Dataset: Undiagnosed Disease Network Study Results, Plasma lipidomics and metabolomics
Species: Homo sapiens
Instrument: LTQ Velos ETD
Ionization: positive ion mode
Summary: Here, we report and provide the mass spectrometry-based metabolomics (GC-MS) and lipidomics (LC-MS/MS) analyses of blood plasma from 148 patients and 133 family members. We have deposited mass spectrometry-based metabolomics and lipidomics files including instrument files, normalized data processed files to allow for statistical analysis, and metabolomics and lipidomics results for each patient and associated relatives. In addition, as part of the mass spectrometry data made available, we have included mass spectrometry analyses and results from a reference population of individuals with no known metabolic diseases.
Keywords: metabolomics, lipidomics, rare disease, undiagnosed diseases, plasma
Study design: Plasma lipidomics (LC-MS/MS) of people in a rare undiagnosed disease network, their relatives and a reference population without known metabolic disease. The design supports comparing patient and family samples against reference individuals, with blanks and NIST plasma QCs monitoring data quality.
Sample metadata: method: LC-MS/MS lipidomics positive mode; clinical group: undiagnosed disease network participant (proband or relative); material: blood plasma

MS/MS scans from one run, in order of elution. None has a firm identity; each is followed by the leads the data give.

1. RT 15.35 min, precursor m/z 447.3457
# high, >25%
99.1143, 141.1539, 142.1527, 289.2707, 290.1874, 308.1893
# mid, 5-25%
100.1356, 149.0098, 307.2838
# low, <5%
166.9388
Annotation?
Best ion formula, uncertain: C28H47O4+. A better scan would help confirm this. Much of the strong signal is not assigned to this ion.

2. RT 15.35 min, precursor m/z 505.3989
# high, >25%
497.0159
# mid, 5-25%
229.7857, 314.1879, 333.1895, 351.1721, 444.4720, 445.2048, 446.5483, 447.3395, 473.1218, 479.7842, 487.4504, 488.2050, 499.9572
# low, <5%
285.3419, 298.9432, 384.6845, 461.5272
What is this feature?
Best ion formula, uncertain: C30H53N2O4+. A better scan would help confirm this. Much of the strong signal is not assigned to this ion.

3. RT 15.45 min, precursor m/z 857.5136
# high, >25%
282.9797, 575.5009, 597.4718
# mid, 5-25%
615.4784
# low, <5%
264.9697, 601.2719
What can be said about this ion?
C43H79NaO13P+; most likely C43H79O13P as [M+Na]+. No structure assigned. Likely class: Glycerophospholipids.

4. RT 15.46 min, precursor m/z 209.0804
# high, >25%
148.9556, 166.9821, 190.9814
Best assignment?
Best ion formula, uncertain: C11H13O4+. Much of the strong signal is not assigned to this ion.

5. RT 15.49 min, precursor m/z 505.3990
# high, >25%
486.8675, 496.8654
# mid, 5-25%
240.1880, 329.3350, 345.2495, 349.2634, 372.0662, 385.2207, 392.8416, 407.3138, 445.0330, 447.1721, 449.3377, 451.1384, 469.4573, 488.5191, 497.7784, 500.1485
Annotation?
Best ion formula, uncertain: C30H53N2O4+. A better scan would help confirm this. Much of the strong signal is not assigned to this ion.

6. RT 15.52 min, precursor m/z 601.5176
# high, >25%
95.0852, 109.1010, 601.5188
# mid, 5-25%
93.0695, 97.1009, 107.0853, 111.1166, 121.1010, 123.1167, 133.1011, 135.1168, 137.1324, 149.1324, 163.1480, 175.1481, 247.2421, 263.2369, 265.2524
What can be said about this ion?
C39H69O4+; most likely C39H70O5 as [M+H-H2O]+. No structure assigned.
Peaks: 93.0695: C7H9+; 95.0852: C7H11+; 97.1009: C7H13+; 107.0853: C8H11+; 109.1010: C8H13+; 111.1166: C8H15+; 121.1010: C9H13+; 123.1167: C9H15+; 133.1011: C10H13+; 135.1168: C10H15+; 137.1324: C10H17+; 149.1324: C11H17+; 163.1480: C12H19+; 175.1481: C13H19+; 247.2421: C18H31+; 263.2369: C18H31O+; 265.2524: C18H33O+; 601.5188: C39H69O4+ (precursor)

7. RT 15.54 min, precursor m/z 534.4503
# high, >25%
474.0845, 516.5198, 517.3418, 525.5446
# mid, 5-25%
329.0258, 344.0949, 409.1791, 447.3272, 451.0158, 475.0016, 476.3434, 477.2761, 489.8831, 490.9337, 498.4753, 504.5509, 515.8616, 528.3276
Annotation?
Best ion formula, uncertain: C33H60NO4+. A better scan would help confirm this. Much of the strong signal is not assigned to this ion.

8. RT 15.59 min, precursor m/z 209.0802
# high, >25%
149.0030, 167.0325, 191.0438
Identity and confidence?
Reads as calcium adduct ion (CaC5H17N2O4+). A better scan would help confirm this.
